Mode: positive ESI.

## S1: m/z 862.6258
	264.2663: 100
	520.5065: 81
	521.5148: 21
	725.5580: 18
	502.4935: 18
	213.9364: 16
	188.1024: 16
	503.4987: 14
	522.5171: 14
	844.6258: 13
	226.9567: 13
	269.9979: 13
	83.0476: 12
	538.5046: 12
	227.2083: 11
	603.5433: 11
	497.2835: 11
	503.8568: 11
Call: Probably Hex2Cer 34:1;O2, C46H87NO13, as [M+H]+. (p = 0.82). It comes off at 10.4 min.
Annotated peaks: 83.0476 C5H7O+ | 264.2663 C18H34N+ | 502.4935 C34H64NO+ | 520.5065 C34H66NO2+ | 603.5433 C43H71O+ | 725.5580 C42H77O9+

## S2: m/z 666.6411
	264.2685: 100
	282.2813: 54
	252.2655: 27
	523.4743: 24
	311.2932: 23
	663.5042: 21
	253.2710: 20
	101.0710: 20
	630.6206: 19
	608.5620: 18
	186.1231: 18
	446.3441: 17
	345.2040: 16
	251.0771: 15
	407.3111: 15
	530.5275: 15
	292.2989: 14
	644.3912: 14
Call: A weak lead: Cer 42:1;O3, C42H83NO4, [M+H]+. Much of the strong signal is not assigned to this ion. It comes off at 10.7 min.

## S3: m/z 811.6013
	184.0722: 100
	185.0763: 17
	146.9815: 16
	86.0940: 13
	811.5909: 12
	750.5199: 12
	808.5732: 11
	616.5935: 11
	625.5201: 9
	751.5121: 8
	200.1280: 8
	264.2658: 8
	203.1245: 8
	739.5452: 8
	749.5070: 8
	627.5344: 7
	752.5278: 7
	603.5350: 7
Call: A weak lead: PC 38:4, C46H84NO8P, [M+H]+. What was isolated is the M+1 isotope of that ion. (p = 0.65). It comes off at 10.7 min.

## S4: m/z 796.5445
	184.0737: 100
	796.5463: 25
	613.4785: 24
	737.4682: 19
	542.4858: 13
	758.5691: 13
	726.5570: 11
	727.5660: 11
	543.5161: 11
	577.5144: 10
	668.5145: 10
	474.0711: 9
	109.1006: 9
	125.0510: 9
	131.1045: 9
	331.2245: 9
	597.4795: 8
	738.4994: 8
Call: A weak lead: PC 36:5;O, C44H78NO9P, [M+H]+. (p = 0.57). It comes off at 9.9 min.
Annotated peaks: 109.1006 C8H13+ | 331.2245 C21H31O3+ | 543.5161 C37H67O2+ | 577.5144 C37H69O4+ | 737.4682 C41H70O9P+ loss of C3H9N | 738.4994 C41H73NO8P+ loss of C3H6O | 796.5463 C44H79NO9P+ precursor

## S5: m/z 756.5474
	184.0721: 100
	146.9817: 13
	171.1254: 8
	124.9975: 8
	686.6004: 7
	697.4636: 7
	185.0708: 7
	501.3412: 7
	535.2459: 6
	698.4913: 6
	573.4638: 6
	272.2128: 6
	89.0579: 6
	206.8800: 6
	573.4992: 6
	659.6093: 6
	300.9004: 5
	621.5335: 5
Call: Probably PC 34:3, C42H78NO8P, as [M+H]+. (p = 0.74). It comes off at 12.9 min.
Annotated peaks: 621.5335 C39H74O3P+

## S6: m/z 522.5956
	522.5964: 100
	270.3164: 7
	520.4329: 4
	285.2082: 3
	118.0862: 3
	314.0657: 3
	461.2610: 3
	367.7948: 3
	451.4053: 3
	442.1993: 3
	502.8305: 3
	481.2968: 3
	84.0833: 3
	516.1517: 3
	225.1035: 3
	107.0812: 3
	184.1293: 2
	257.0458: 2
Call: Ion formula probably C36H76N+. It comes off at 9.9 min.

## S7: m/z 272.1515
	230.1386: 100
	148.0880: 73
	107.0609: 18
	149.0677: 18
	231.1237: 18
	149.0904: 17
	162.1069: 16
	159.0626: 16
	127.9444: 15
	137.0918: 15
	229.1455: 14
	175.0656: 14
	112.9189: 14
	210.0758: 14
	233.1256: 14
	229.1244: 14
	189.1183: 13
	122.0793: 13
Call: Neutral losses: HNCO to 229.1455. Small ions: 122.0793 C4H12NO3+. It comes off at 12.9 min.

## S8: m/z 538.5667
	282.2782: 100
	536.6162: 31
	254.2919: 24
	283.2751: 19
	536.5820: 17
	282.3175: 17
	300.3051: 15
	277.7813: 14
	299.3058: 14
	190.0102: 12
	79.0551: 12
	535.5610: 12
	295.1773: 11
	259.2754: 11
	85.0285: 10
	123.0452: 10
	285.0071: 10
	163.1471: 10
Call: Small ions: 85.0285 C4H5O2+, 79.0551 C6H7+. It comes off at 11.0 min.

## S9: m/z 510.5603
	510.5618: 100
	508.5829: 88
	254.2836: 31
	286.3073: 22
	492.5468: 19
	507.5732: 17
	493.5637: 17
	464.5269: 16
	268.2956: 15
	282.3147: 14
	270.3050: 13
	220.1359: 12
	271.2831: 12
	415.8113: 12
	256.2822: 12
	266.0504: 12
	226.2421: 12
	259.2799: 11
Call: Ion formula probably C34H72NO+. It comes off at 12.2 min.

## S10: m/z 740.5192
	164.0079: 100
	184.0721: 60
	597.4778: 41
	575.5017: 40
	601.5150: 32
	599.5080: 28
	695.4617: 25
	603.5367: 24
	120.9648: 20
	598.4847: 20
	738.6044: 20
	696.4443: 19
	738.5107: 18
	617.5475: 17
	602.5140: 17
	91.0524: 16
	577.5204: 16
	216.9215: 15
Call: Ion formula probably C39H76NNaO8P+. (p = 0.57). It comes off at 13.2 min.
Annotated peaks: 164.0079 C2H8NNaO4P+ | 577.5204 C37H69O4+ | 598.4847 C38H64NO4+ | 599.5080 C34H73NaO4P+ | 601.5150 C37H70NaO4+ | 617.5475 C38H74NaO4+ | 695.4617 C37H69NaO8P+ loss of C2H7N

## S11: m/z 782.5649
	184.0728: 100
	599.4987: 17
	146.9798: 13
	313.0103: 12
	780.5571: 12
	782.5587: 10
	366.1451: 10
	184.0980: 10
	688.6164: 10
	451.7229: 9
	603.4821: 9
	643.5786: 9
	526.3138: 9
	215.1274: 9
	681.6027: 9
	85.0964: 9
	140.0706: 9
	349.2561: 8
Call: Probably PC 36:4, C44H80NO8P, as [M+H]+. (p = 0.74). It comes off at 13.4 min.
Annotated peaks: 140.0706 C7H10NO2+ | 215.1274 C11H19O4+ | 599.4987 C39H67O4+

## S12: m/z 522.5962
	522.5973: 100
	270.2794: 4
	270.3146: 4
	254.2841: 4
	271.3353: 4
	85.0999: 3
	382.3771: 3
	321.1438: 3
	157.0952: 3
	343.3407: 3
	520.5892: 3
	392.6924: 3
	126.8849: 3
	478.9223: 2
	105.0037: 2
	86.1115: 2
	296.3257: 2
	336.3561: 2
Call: Ion formula probably C36H76N+. This scan alone may not settle the call. It comes off at 11.5 min.

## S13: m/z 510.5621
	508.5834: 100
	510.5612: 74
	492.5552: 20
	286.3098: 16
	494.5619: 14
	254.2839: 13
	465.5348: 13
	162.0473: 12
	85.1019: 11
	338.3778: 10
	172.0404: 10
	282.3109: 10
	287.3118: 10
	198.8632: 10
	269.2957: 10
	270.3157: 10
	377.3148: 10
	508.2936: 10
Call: Small ions: 85.1019 C6H13+. It comes off at 12.7 min.

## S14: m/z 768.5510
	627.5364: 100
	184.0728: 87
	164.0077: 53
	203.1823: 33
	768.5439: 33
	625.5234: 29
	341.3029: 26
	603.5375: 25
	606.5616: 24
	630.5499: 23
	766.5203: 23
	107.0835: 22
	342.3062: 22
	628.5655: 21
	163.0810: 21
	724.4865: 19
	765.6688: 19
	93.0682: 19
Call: Ion formula probably C43H79NO8P+. (p = 0.57). It comes off at 10.5 min.
Annotated peaks: 93.0682 C7H9+ | 341.3029 C21H41O3+ | 603.5375 C39H71O4+ | 627.5364 C41H71O4+ | 628.5655 C41H74NO3+ | 724.4865 C40H71NO8P+ loss of C3H8 | 768.5439 C43H79NO8P+ precursor

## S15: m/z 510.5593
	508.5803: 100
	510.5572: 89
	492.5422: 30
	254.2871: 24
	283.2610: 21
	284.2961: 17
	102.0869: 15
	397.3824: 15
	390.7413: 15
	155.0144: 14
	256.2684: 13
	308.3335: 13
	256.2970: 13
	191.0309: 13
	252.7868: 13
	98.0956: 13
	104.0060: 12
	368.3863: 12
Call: Small ions: 98.0956 C6H12N+. It comes off at 11.1 min.

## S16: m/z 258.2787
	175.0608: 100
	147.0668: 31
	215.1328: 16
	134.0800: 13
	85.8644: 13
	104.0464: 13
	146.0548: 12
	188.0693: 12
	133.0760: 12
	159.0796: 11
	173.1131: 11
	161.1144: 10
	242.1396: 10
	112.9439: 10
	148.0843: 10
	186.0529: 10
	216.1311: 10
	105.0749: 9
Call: Unassigned. It comes off at 11.1 min.

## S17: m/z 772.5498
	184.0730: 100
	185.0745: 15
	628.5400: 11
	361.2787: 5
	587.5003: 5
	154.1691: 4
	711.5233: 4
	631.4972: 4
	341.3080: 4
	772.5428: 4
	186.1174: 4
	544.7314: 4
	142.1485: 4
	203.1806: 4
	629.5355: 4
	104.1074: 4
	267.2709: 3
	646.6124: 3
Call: Probably PC 34:3;O, C42H78NO9P, as [M+H]+. (p = 0.74). It comes off at 10.5 min.
Annotated peaks: 587.5003 C38H67O4+ | 628.5400 C37H75NO4P+ | 772.5428 C42H79NO9P+ precursor

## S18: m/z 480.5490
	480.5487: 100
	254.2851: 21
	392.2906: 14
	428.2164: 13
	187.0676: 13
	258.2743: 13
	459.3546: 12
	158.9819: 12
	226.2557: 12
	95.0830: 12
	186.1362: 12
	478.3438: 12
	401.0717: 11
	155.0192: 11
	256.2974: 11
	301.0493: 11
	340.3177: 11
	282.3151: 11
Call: Ion formula probably C33H70N+. Much of the strong signal is not assigned to this ion. It comes off at 9.9 min.

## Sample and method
Study organism: Homo sapiens
Acquired on: maXis
Preparation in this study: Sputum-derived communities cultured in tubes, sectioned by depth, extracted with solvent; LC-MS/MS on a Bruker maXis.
Material: sputum culture section
Treatment: tobramycin
Project: 3D WinCF Tubes
Keywords: cystic fibrosis
Repository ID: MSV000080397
